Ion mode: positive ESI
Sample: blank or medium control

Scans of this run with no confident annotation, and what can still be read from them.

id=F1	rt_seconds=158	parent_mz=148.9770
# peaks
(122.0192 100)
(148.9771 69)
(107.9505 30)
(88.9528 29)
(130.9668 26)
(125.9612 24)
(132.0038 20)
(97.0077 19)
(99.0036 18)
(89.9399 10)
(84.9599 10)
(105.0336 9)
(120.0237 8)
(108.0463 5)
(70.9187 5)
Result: Reads as iron adduct ion (FeC2H7NO3+). A better scan would help confirm this. Confidence 0.95.

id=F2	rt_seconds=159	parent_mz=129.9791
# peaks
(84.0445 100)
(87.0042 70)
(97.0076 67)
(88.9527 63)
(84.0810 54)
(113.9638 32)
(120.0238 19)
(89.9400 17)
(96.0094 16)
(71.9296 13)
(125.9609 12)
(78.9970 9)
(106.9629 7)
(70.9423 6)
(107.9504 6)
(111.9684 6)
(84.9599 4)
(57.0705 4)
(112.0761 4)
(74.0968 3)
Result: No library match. No confident formula.

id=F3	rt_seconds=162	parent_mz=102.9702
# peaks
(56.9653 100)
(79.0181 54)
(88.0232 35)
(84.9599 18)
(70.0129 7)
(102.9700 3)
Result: Reads as calcium adduct ion (CaC2H2NNa+). Confidence 0.53.

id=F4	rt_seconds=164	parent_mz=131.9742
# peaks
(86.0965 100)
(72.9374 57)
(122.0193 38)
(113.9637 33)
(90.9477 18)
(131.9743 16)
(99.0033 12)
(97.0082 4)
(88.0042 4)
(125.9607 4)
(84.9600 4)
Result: Reads as iron adduct ion (FeC2H6NO2+). Confidence 0.97.

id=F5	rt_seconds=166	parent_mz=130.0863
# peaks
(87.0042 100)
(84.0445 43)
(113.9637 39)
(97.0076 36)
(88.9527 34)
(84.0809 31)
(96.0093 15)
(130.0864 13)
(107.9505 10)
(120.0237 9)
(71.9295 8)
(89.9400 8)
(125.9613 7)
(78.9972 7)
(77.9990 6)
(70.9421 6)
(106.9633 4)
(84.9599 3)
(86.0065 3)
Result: Likely formula C6H11NO2 ([M+H]+, ion C6H12NO2+). Some main peaks are unassigned, so the spectrum may be mixed.

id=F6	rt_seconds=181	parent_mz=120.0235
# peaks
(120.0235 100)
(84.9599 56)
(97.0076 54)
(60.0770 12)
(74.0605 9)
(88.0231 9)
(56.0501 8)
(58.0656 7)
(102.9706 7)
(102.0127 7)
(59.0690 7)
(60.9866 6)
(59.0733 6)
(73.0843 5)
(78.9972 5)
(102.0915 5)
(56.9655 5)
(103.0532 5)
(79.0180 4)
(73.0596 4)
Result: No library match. No confident formula. Neutral losses: H2O to 102.0127.

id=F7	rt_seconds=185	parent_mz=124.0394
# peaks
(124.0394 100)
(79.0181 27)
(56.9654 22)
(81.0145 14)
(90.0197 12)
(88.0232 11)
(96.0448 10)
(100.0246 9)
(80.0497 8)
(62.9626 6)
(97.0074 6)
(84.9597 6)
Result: Ion formula probably C6H6NO2+. Possibly formed in the source.

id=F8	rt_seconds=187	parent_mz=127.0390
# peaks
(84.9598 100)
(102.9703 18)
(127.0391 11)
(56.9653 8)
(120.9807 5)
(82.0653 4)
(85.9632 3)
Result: Ion formula probably C6H7O3+. Some main peaks are unassigned, so the spectrum may be mixed.

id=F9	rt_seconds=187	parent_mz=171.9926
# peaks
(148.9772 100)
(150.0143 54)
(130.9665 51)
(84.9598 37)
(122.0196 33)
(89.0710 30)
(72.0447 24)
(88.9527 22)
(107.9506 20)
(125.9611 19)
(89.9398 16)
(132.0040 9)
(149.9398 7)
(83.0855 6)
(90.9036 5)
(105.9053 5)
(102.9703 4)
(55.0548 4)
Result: Likely inorganic or metal-containing ion. Confidence 0.80.

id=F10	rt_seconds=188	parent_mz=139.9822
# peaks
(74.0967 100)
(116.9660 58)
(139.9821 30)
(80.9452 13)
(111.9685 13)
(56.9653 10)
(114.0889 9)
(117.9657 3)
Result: Likely inorganic or metal-containing ion. Confidence 0.80.

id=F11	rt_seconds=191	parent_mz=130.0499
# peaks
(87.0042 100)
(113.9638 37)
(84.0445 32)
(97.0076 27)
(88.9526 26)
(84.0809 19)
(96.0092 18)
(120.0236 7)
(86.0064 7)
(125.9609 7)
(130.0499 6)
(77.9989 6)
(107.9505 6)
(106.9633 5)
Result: Likely formula C5H7NO3 ([M+H]+, ion C5H8NO3+). Some main peaks are unassigned, so the spectrum may be mixed.

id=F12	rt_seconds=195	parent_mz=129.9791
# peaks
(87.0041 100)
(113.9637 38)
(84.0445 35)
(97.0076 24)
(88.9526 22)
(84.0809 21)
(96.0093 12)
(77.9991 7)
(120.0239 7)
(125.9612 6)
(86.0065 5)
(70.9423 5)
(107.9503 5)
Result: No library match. No confident formula.

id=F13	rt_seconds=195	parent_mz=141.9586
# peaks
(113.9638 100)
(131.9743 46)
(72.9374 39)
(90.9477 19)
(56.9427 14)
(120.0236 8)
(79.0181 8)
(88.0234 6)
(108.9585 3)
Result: Likely inorganic or metal-containing ion. Confidence 0.80.

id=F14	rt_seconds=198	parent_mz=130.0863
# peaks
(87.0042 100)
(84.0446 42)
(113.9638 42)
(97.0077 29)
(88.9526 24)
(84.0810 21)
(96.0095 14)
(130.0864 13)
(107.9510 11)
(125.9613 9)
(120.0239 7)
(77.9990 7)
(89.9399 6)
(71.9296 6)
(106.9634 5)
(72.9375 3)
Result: Likely formula C6H11NO2 ([M+H]+, ion C6H12NO2+). Some main peaks are unassigned, so the spectrum may be mixed.

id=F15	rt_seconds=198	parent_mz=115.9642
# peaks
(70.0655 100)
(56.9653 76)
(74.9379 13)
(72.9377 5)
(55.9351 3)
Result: Likely inorganic or metal-containing ion. Confidence 0.80.
